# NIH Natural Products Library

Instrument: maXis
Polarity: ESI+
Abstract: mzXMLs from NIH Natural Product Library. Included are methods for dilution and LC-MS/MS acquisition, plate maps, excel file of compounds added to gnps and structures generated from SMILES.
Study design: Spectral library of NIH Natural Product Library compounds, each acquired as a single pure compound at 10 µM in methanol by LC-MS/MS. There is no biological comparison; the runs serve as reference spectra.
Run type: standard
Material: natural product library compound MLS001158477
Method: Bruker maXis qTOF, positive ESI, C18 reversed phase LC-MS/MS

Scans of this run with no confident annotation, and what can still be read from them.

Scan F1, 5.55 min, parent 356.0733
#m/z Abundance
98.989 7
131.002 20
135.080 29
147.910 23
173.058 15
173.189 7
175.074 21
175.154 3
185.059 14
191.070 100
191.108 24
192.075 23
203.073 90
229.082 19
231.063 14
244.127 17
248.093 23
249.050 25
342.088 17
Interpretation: Ranked ion formulas (unconfirmed): C14H18N3O4S2+ (85% of fragment height). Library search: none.

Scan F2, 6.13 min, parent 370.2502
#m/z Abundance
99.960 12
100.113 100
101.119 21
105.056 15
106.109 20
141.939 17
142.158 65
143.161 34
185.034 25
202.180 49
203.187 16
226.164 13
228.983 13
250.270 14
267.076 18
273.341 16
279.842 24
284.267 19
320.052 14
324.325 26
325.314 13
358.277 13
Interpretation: By mass alone: 142.158 C9H20N+, 100.113 C6H14N+. Formula: undetermined. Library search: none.

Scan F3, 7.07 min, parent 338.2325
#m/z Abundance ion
99.055 8
100.129 7
107.056 7
108.082 8 C7H10N+
147.081 8 C10H11O+
149.081 7 C6H13O4+
150.091 22 C9H12NO+
151.101 7
154.186 8
163.097 6 C7H15O4+
165.990 7
192.139 7 C12H18NO+
194.080 12 C10H12NO3+
195.090 13
196.089 9
209.097 8
215.202 7 C13H27O2+
218.876 8
224.127 100 C12H18NO3+
225.132 12
331.990 8
336.256 12
Interpretation: Ion C19H32NO4+, likely [M+H]+ of C19H31NO4; structure open. Confidence 0.79.

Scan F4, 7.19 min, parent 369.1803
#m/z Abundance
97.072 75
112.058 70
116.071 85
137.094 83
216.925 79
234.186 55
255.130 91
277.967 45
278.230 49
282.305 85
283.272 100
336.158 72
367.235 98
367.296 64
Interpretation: Tentative composition C21H25N2O4+. This scan alone may not settle the call. Some main peaks are unassigned, so the spectrum may be mixed.

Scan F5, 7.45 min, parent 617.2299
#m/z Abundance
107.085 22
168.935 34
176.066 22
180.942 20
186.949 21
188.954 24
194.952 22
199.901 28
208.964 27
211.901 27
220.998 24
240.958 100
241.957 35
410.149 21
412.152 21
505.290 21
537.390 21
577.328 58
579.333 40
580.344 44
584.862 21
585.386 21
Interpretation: Formula: undetermined. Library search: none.

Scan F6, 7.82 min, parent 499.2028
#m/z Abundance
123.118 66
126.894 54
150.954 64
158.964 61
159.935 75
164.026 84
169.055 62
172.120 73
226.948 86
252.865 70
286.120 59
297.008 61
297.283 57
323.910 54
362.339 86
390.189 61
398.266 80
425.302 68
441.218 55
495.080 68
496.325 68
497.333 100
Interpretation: By mass alone: 123.118 C9H15+. Formula: undetermined. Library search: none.

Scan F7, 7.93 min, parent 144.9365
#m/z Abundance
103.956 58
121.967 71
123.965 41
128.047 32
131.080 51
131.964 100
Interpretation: Reads as inorganic or metal-containing ion. Confidence 0.80.

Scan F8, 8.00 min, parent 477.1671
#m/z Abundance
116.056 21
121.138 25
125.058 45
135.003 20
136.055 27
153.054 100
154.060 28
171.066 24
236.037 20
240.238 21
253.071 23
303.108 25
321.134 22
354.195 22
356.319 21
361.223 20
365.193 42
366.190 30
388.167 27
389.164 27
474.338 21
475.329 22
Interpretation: Formula: undetermined. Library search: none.

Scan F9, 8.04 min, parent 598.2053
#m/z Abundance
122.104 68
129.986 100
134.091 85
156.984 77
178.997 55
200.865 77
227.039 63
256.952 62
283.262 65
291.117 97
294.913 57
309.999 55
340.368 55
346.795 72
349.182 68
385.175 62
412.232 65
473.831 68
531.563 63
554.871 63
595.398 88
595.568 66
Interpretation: Tentative composition C27H36NO14+. This scan alone may not settle the call.

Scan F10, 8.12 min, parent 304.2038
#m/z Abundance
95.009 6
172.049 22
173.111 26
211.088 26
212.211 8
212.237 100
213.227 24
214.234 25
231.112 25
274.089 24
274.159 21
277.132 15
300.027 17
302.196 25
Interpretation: Ranked ion formulas (unconfirmed): C15H31NO3P+ (29% of fragment height). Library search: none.

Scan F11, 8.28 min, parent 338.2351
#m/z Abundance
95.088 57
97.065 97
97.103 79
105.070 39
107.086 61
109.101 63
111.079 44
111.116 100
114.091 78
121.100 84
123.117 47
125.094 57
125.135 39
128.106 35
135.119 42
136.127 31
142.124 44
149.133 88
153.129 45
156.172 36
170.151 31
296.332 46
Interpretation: By mass alone: 153.129 C10H17O+, 111.116 C8H15+, 107.086 C8H11+, 97.103 C7H13+. Ranked ion formulas (unconfirmed): C19H32NO4+ (69% of fragment height). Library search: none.

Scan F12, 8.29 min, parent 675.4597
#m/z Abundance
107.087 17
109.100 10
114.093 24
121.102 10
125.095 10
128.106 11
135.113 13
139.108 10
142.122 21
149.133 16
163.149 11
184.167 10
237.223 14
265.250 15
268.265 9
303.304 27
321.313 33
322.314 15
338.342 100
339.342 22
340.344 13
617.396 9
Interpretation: By mass alone: 121.102 C9H13+, 107.087 C8H11+. Formula: undetermined. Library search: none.

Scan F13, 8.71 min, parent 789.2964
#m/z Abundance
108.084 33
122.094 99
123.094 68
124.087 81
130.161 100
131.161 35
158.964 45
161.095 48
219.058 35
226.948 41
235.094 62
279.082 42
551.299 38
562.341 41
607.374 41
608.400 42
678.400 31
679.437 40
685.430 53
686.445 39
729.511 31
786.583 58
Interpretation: By mass alone: 130.161 C8H20N+, 123.094 C7H11N2+. Formula: undetermined. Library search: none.

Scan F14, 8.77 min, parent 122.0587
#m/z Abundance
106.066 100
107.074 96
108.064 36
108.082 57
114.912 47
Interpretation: Tentative composition C7H8NO+. This scan alone may not settle the call.

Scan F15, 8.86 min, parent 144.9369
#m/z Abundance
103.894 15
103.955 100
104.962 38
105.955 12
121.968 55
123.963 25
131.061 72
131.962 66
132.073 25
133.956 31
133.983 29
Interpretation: Reads as inorganic or metal-containing ion. Confidence 0.80.
